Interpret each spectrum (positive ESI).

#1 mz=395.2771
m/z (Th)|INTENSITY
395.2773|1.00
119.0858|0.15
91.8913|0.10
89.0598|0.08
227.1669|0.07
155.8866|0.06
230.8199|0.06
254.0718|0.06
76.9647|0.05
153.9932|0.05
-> Composition C21H40NaO5+; not identified further. Another ion of the same compound would help confirm this. Retention 5.5 min.

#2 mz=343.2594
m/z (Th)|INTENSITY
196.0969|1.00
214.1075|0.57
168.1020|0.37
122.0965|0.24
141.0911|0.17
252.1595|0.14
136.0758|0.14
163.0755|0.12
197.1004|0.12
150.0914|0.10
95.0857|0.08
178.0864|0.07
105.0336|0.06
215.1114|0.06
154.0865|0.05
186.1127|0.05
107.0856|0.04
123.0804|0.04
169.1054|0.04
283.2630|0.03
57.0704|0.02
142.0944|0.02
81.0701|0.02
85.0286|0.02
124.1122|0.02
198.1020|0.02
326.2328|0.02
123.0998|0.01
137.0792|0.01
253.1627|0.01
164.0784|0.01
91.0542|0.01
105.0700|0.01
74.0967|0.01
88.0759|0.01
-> C18H35N2O4+; most likely C18H31NO4 as [M+NH4]+. No structure assigned. Retention 5.5 min.
Fragment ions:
- 214.1075 C10H16NO4+
- 186.1127 C9H16NO3+
- 178.0864 C10H12NO2+
- 168.1020 C9H14NO2+
- 163.0755 C10H11O2+
- 154.0865 C8H12NO2+
- 150.0914 C9H12NO+
- 141.0911 C8H13O2+
- 136.0758 C8H10NO+
- 122.0965 C8H12N+
- 107.0856 C8H11+
- 105.0336 C7H5O+
- 95.0857 C7H11+

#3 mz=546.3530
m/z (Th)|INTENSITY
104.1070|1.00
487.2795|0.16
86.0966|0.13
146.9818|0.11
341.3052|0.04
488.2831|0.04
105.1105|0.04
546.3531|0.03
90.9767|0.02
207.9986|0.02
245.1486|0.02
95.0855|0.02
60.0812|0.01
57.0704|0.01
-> C26H54NNaO7P+; most likely C26H54NO7P as [M+Na]+. No structure assigned. Likely class: Glycerophospholipids. Retention 5.6 min.
Fragment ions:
- 546.3531 precursor
- 487.2795 C23H45NaO7P+ (loss of C3H9N)
- 341.3052 C21H41O3+
- 146.9818 C2H5NaO4P+
- 104.1070 C5H14NO+
- 86.0966 C5H12N+

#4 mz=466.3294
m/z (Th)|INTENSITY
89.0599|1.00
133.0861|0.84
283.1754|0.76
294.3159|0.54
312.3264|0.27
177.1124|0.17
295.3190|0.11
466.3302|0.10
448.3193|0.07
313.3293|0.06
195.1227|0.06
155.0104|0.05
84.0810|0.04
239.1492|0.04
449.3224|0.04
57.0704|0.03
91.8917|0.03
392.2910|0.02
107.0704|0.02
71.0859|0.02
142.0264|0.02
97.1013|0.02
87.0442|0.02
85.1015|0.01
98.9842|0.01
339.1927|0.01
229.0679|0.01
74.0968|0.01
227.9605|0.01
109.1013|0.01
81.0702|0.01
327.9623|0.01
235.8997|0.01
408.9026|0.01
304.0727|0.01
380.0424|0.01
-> Tentatively the lipid LPE O-18:1 (C23H48NO6P, [M+H]+). Retention 5.7 min.
Fragment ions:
- 466.3302 precursor
- 448.3193 C23H47NO5P+ (loss of H2O)
- 312.3264 C20H42NO+
- 294.3159 C20H40N+
- 155.0104 C3H8O5P+
- 84.0810 C5H10N+

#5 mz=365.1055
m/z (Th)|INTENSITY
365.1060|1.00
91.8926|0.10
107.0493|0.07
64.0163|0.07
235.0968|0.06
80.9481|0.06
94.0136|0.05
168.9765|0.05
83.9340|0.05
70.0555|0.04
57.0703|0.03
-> Tentative composition C12H22NaO11+. A better scan would help confirm this. Retention 5.7 min.

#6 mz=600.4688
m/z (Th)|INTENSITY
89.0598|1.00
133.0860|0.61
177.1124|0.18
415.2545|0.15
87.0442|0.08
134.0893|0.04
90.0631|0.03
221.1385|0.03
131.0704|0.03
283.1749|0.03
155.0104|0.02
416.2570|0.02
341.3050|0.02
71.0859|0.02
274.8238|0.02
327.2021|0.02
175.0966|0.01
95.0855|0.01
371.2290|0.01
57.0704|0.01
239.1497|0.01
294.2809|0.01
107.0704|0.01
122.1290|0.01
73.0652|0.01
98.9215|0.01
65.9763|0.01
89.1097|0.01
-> [M+NH4]+ of C30H62O10; probably Polidocanol, CCCCCCCCCCCCOCCOCCOCCOCCOCCOCCOCCOCCOCCO or a near isomer. Likely class: Organooxygen compounds. Retention 5.7 min.
Structure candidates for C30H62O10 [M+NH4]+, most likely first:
- Polidocanol, CCCCCCCCCCCCOCCOCCOCCOCCOCCOCCOCCOCCOCCO, p=86%
- other, p=14%
Fragment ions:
- 415.2545 C18H39O10+
- 177.1124 C8H17O4+
- 133.0860 C6H13O3+
- 89.0598 C4H9O2+
- 87.0442 C4H7O2+

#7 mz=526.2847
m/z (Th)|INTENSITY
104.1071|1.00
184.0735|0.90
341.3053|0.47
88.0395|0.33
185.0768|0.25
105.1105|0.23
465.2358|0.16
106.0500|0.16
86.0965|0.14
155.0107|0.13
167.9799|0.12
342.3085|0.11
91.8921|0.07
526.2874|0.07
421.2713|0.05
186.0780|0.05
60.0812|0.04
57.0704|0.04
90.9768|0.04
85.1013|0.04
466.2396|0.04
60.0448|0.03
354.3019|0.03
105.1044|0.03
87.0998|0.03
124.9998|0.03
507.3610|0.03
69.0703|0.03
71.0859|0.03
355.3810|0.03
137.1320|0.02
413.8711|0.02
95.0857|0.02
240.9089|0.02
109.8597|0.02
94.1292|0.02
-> By mass alone: 106.0500 C3H8NO3+, 104.1071 C5H14NO+, 88.0395 C3H6NO2+, 86.0965 C5H12N+. Possible markers: 104.1071 (choline). Retention 5.6 min.

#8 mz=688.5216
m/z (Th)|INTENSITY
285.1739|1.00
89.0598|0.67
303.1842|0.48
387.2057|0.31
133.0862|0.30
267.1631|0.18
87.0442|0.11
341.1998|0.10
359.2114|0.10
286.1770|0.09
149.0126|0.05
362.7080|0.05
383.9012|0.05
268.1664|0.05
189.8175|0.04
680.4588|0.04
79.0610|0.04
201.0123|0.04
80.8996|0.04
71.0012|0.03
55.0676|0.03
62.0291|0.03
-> Tentative composition C34H74NO12+. A better scan would help confirm this. Retention 5.7 min.

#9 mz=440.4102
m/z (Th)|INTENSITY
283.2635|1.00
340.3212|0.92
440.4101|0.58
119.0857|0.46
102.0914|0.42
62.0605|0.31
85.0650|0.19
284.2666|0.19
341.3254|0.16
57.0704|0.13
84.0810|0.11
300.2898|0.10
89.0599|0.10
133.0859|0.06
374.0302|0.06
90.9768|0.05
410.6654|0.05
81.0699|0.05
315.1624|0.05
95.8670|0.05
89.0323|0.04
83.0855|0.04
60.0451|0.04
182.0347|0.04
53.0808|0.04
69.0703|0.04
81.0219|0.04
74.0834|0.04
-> C27H54NO3+; most likely C27H53NO3 as [M+H]+. No structure assigned. Retention 5.5 min.
Fragment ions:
- 440.4101 precursor
- 340.3212 C21H42NO2+
- 300.2898 C18H38NO2+
- 283.2635 C18H35O2+
- 119.0857 C9H11+
- 102.0914 C5H12NO+
- 85.0650 C5H9O+
- 84.0810 C5H10N+
- 83.0855 C6H11+
- 81.0699 C6H9+
- 69.0703 C5H9+
- 62.0605 C2H8NO+
- 60.0451 C2H6NO+
- 57.0704 C4H9+

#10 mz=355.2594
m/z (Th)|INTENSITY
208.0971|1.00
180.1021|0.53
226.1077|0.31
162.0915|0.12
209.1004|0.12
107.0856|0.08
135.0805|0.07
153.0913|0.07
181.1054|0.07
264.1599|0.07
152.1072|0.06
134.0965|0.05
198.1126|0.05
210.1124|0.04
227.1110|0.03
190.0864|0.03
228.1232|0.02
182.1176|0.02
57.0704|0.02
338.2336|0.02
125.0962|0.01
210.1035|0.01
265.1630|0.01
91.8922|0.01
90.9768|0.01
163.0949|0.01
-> C19H35N2O4+; most likely C19H31NO4 as [M+NH4]+. No structure assigned. Some main peaks are unassigned, so the spectrum may be mixed. Retention 5.7 min.

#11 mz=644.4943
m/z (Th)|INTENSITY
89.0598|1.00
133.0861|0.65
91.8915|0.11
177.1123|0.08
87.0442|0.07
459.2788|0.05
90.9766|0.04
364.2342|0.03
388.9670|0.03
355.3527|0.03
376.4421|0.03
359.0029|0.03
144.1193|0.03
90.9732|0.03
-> C32H70NO11+; most likely C32H66O11 as [M+NH4]+. No structure assigned. Likely class: Organooxygen compounds. Retention 5.7 min.
Structure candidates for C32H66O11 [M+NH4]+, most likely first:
- CCCCCCCCCCCCOCCOCCOCCOCCOCCOCCOCCOCCOCCOCCO, p=37%
- CC(C)CC(C)CC(CC(C)C)OCCOCCOCCOCCOCCOCCOCCOCCOCCOCCO, p=6%
- CCCCCCCCCCC(C)OCCOCCOCCOCCOCCOCCOCCOCCOCCOCCO (in silico), p=4%
- other, p=53%
Fragment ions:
- 177.1123 C8H17O4+
- 133.0861 C6H13O3+
- 89.0598 C4H9O2+
- 87.0442 C4H7O2+

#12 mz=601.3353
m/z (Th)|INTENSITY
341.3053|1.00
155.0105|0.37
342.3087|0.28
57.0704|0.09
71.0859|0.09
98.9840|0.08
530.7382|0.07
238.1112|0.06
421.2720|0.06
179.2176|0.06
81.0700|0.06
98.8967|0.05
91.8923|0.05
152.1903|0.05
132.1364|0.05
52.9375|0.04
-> Likely the lipid LPI 18:0 (C27H53O12P, [M+H]+). Retention 5.5 min.
Fragment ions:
- 421.2720 C21H42O6P+
- 341.3053 C21H41O3+
- 155.0105 C3H8O5P+
- 98.9840 H4O4P+
- 81.0700 C6H9+
- 71.0859 C5H11+
- 57.0704 C4H9+

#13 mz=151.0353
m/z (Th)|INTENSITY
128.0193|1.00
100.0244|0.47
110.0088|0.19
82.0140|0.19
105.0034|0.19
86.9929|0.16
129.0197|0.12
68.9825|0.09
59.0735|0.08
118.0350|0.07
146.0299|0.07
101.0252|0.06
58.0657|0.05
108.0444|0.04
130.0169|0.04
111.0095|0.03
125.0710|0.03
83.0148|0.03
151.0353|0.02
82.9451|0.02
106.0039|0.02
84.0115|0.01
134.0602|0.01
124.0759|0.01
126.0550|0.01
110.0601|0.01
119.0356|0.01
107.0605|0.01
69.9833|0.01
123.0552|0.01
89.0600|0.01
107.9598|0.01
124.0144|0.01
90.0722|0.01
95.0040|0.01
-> Reads as magnesium adduct ion (MgC5H7N2O2+). A better scan would help confirm this. Retention 5.6 min.

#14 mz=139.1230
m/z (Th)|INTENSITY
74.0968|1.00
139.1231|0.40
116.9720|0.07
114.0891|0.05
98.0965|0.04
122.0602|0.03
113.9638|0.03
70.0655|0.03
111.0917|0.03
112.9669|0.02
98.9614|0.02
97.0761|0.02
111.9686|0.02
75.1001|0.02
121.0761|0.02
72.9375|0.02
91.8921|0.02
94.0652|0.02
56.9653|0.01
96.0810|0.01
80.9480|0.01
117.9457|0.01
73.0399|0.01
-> Tentative composition C8H15N2+. Retention 5.6 min.
Fragment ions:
- 139.1231 precursor
- 98.0965 C6H12N+ (loss of C2H3N)
- 74.0968 C4H12N+ (loss of C4H3N)

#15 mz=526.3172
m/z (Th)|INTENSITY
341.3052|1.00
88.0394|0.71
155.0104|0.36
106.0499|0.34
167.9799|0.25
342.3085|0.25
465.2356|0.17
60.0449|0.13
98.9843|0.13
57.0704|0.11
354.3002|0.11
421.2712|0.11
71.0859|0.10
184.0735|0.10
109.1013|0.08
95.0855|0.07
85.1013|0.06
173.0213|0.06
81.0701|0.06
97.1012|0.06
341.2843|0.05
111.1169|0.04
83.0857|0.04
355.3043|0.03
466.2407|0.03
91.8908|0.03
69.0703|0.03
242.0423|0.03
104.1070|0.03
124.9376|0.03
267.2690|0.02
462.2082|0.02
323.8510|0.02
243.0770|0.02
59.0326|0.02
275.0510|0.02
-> By mass alone: 109.1013 C8H13+, 106.0499 C3H8NO3+, 97.1012 C7H13+, 95.0855 C7H11+, 88.0394 C3H6NO2+, 85.1013 C6H13+, 81.0701 C6H9+, 71.0859 C5H11+, 60.0449 C2H6NO+, 57.0704 C4H9+. Retention 5.5 min.

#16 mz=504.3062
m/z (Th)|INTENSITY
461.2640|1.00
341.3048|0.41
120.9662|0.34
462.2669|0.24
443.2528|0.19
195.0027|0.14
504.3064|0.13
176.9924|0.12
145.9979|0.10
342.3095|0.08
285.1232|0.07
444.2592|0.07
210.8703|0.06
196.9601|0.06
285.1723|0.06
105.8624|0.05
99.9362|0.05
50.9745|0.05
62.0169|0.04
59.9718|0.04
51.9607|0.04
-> Likely the lipid LPE 18:0 (C23H48NO7P, [M+Na]+). A better scan would help confirm this. Retention 5.5 min.
Fragment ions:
- 504.3064 precursor
- 461.2640 C21H43NaO7P+ (loss of C2H5N)
- 443.2528 C21H41NaO6P+ (loss of C2H7NO)
- 341.3048 C21H41O3+
- 285.1232 C12H23NaO4P+
- 195.0027 C3H9NaO6P+
- 176.9924 C3H7NaO5P+
- 145.9979 C2H6NNaO3P+

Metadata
Source: Homo sapiens
MS platform: Q Exactive
Study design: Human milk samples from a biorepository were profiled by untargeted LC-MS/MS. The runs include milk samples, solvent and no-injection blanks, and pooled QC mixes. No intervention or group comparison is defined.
Material: human milk
Repository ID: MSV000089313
